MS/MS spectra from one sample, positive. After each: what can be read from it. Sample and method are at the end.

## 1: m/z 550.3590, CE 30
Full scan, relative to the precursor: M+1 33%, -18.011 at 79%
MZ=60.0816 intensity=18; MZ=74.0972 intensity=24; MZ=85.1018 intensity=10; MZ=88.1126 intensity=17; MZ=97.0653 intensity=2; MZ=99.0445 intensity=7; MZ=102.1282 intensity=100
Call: Ranked ion formulas (unconfirmed): C27H52NO10+, score 0.81. If C27H52NO10+: fragments: 99.0445 C5H7O2+, 85.1018 C6H13+. Observed at 15.9 min.

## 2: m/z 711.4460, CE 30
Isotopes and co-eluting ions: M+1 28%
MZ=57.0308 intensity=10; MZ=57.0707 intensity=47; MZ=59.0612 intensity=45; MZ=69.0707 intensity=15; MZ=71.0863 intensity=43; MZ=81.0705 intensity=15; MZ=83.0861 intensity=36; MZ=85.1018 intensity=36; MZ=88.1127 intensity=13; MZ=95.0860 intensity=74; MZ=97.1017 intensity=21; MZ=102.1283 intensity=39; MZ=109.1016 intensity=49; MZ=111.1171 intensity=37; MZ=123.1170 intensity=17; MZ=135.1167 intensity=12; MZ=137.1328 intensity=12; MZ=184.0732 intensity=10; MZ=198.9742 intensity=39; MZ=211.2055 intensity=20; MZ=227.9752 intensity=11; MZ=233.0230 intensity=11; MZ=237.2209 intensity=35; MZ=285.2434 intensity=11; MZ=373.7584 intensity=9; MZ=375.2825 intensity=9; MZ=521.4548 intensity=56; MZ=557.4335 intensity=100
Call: By mass alone: 137.1328 C10H17+, 135.1167 C10H15+, 123.1170 C9H15+, 111.1171 C8H15+, 109.1016 C8H13+, 102.1283 C6H16N+, 97.1017 C7H13+, 95.0860 C7H11+, 88.1127 C5H14N+, 85.1018 C6H13+, 83.0861 C6H11+, 81.0705 C6H9+, 71.0863 C5H11+. Ranked ion formulas (unconfirmed): C36H64N4O8P+, score 0.13. Observed at 15.9 min.

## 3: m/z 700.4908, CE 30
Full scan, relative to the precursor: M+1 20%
MZ=60.0816 intensity=2; MZ=86.0971 intensity=6 annotation=C5H12N+; MZ=102.1282 intensity=3; MZ=184.0734 intensity=100 annotation=C5H15NO4P+
Call: Probably PC 30:3, C38H70NO8P, as [M+H]+. Confidence 0.81. Observed at 16.0 min.

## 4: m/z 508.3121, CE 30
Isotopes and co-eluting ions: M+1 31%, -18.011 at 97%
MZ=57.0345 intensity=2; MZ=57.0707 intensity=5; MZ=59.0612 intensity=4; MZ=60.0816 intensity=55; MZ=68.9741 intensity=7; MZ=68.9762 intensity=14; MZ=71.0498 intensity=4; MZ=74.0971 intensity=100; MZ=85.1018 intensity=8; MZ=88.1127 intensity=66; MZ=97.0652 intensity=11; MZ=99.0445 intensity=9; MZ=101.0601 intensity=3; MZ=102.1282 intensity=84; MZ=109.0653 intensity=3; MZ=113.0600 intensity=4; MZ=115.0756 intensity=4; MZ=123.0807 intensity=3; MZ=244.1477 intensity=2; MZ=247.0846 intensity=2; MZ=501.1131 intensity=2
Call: Ranked ion formulas (unconfirmed): C24H46NO10+, score 0.73. If C24H46NO10+: fragment formulas: 113.0600 C6H9O2+, 99.0445 C5H7O2+, 97.0652 C6H9O+, 85.1018 C6H13+, 57.0707 C4H9+. Observed at 16.0 min.

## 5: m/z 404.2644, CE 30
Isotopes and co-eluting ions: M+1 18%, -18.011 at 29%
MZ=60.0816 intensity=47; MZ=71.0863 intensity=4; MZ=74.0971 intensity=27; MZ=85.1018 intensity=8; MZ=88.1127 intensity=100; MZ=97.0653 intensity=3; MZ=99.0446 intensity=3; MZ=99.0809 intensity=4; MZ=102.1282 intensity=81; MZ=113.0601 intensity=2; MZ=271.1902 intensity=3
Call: By mass alone: 102.1282 C6H16N+, 88.1127 C5H14N+, 85.1018 C6H13+, 74.0971 C4H12N+. Observed at 16.3 min.

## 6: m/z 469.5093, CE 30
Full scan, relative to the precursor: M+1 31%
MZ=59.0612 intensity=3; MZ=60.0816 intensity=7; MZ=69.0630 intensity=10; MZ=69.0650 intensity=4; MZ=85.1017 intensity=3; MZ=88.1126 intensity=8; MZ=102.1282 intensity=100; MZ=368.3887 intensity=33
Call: Ranked ion formulas (unconfirmed): C30H65N2O+, score 0.87. If right, neutral C30H64N2O, [M+H]+. If C30H65N2O+: fragment formulas: 368.3887 C24H50NO+, 102.1282 C6H16N+, 88.1126 C5H14N+, 60.0816 C3H10N+. Observed at 16.3 min.

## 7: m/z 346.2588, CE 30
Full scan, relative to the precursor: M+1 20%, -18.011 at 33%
MZ=57.0707 intensity=2; MZ=60.0816 intensity=29 annotation=C3H10N+; MZ=69.0706 intensity=2; MZ=74.0971 intensity=44 annotation=C4H12N+; MZ=85.1017 intensity=10 annotation=C6H13+; MZ=88.1126 intensity=18 annotation=C5H14N+; MZ=97.0653 intensity=4 annotation=C6H9O+; MZ=98.9847 intensity=3; MZ=99.0445 intensity=5 annotation=C5H7O2+; MZ=101.0601 intensity=3; MZ=102.1282 intensity=100 annotation=C6H16N+; MZ=111.0807 intensity=3; MZ=113.0600 intensity=6 annotation=C6H9O2+; MZ=123.0807 intensity=3
Call: Tentative composition C18H36NO5+. Confidence 0.80. Observed at 16.4 min.

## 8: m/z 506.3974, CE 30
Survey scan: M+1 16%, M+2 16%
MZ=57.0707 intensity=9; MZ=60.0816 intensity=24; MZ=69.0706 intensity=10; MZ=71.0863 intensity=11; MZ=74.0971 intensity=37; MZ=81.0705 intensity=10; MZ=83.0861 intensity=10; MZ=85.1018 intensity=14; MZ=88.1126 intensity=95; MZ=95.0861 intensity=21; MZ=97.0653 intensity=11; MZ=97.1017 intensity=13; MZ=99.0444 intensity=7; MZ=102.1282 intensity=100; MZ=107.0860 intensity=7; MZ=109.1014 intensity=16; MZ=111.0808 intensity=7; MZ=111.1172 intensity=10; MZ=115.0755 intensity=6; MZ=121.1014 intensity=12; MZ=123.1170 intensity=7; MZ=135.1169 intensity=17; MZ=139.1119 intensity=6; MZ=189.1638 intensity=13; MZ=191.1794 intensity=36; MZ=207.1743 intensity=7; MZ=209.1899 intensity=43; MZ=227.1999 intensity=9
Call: By mass alone: 139.1119 C9H15O+, 135.1169 C10H15+, 123.1170 C9H15+, 121.1014 C9H13+, 115.0755 C6H11O2+, 111.1172 C8H15+, 111.0808 C7H11O+, 109.1014 C8H13+, 107.0860 C8H11+, 102.1282 C6H16N+, 99.0444 C5H7O2+, 97.1017 C7H13+, 97.0653 C6H9O+, 95.0861 C7H11+, 88.1126 C5H14N+, 85.1018 C6H13+, 83.0861 C6H11+, 81.0705 C6H9+, 74.0971 C4H12N+, 71.0863 C5H11+, 69.0706 C5H9+. Ranked ion formulas (unconfirmed): C34H52NO2+, score 0.32. Observed at 16.5 min.

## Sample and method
Source: Homo sapiens
Instrument: Thermo Q Exactive Orbitrap
Sample: strain: MiaPaCa-2; material: pancreatic cancer cells; extract: methanol/MTBE/water lipid extraction (upper MTBE phase); chromatography: Reversed phase; Cadenza CD-C18 HPLC column (3.0 μm) 2.0 mm i.d. x 150 mm length (Imtakt, CD025)
Project: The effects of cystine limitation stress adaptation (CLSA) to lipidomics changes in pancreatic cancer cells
